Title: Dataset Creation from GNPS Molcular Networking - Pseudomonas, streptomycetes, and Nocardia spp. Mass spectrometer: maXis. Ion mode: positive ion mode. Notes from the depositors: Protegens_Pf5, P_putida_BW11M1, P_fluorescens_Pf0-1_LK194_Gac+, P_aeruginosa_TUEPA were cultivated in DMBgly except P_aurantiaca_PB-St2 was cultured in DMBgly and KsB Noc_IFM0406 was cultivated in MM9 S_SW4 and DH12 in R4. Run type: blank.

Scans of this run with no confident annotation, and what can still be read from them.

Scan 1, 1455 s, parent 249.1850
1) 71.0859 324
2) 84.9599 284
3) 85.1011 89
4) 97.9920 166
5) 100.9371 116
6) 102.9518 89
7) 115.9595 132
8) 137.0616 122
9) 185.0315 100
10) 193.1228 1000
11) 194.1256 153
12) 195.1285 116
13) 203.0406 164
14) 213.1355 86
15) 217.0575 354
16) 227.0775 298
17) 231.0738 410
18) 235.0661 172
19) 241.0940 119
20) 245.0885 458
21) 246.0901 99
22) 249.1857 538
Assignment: Best ion formula, uncertain: C16H25O2+. A better scan would help confirm this. Much of the strong signal is not assigned to this ion.

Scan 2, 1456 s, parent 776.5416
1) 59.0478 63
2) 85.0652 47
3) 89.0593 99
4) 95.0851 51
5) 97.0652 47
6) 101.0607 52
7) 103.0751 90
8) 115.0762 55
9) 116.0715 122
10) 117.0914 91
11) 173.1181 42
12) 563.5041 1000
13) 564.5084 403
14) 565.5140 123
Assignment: Fragments: 563.5041 C36H67O4+, 117.0914 C6H13O2+, 116.0715 C5H10NO2+, 103.0751 C5H11O2+. A weak lead: PS 35:1, C41H78NO10P, [M+H]+.

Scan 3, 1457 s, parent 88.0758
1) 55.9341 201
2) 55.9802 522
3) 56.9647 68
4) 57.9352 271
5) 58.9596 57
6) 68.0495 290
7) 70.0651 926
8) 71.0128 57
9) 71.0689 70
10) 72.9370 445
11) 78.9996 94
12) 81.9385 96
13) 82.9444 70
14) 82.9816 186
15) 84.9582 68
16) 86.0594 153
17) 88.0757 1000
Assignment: C4H10NO+; most likely C4H9NO as [M+H]+. No structure assigned.

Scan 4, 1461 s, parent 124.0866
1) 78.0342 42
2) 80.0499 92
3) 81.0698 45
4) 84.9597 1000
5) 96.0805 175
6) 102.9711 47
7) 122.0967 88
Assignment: Best ion formula, uncertain: C6H10N3+. Much of the strong signal is not assigned to this ion.

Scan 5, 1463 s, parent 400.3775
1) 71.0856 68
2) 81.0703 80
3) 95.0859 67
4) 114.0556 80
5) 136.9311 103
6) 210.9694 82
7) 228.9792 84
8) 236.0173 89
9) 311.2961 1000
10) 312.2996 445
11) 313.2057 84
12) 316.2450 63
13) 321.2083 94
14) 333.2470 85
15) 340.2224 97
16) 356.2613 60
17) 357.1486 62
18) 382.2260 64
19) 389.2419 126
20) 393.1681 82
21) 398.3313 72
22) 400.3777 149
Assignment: Best ion formula, uncertain: C24H50NO3+.

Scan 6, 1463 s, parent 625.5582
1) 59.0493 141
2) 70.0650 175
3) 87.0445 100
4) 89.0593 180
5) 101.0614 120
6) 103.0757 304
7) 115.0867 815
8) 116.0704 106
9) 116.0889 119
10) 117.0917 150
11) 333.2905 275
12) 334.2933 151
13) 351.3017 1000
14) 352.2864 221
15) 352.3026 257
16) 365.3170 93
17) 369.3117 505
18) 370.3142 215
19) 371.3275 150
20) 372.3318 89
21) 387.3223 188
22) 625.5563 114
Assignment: Tentatively 5-amino-2-(9-undecanoyloxyhenicosanoylamino)pentanoic acid, CCCCCCCCCCCCC(CCCCCCCC(=O)NC(CCCN)C(=O)O)OC(=O)CCCCCCCCCC or a related isomer (C37H72N2O5, [M+H]+).

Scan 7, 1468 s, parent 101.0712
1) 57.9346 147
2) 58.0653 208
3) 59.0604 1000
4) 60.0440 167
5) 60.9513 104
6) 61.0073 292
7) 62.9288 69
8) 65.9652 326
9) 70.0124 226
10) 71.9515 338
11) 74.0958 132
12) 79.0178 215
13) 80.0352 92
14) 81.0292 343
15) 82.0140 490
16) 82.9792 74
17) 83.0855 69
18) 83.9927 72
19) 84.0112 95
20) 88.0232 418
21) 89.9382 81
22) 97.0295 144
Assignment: C4H9N2O+; most likely C4H8N2O as [M+H]+. No structure assigned. Much of the strong signal is not assigned to this ion.

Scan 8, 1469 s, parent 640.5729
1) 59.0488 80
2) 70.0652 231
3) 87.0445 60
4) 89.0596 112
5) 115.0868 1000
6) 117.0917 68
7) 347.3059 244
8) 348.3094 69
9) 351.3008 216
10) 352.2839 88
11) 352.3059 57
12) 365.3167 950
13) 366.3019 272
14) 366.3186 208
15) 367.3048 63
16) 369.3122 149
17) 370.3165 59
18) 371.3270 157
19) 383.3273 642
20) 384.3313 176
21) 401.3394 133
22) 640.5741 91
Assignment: C38H75N2O5+; most likely C38H74N2O5 as [M+H]+. No structure assigned. The selected precursor is its M+1 isotope peak.
